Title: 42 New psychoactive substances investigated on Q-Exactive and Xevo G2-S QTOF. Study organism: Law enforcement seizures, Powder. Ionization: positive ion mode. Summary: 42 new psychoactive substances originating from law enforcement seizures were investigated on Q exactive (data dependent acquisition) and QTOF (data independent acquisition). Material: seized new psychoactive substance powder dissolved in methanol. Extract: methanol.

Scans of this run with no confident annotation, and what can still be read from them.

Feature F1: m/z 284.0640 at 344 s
strong (>30%): 131.0732 228.0019 [C9H11BrNO+ (loss of C4H8)]
medium (5-30%): 57.0710 [C4H9+] 132.0589 230.0001
weak (<5%): 132.0771 210.9783 229.0081
Annotation: C13H19BrNO+; most likely C13H18BrNO as [M+H]+. No structure assigned.
Possible structures for C13H18BrNO [M+H]+ (probability): 1-(3-bromophenyl)-2-(tert-butylamino)propan-1-one, CC(NC(C)(C)C)C(=O)c1cccc(Br)c1, p=0.49 | 1-(4-bromophenyl)-2-(tert-butylamino)propan-1-one, CC(NC(C)(C)C)C(=O)c1ccc(Br)cc1, p=0.04 | not listed, p=0.47

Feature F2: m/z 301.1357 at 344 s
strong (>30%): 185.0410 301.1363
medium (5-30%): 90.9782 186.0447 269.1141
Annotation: Tentative formulas, best first: C17H21N2OS+ 0.30. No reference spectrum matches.

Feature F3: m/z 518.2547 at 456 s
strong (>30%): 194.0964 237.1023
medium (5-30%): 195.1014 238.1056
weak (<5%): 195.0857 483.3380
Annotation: Tentative formulas, best first: C24H40NO11+ 0.08. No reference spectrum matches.

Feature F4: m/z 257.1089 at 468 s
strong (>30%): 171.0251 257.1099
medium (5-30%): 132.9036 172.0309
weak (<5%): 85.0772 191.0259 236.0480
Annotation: Tentative formulas, best first: C18H13N2+ 0.32. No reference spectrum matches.

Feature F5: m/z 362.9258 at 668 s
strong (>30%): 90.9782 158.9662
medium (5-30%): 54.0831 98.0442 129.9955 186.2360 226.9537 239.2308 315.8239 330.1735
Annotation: Probably not a sample metabolite as such: salt cluster ion, C5H5O10Na6+.

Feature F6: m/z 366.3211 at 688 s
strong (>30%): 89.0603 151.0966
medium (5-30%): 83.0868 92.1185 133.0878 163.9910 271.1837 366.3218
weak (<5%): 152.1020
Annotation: Fragments with one fitting formula: 89.0603 C4H9O2+, 83.0868 C6H11+. No formula scored well. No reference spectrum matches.

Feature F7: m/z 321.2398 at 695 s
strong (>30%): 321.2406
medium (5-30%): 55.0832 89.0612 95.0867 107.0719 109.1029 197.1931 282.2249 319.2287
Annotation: Ion formula probably C18H34NaO3+. The call may need more than this one scan.

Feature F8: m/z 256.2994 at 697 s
strong (>30%): 256.2999 [precursor]
medium (5-30%): 58.0660 [C3H8N+] 60.0817 [C3H10N+] 171.0252
weak (<5%): 57.0708 [C4H9+] 62.0613 71.0869 [C5H11+] 85.1023 [C6H13+] 123.1185 172.0303
Annotation: Likely Trimethyltetradecylammonium, CCCCCCCCCCCCCC[N+](C)(C)C or a close isomer (C17H38N, [M]+).
Possible structures for C17H38N [M]+ (probability): Trimethyltetradecylammonium, CCCCCCCCCCCCCC[N+](C)(C)C, p=0.90 | not listed, p=0.10
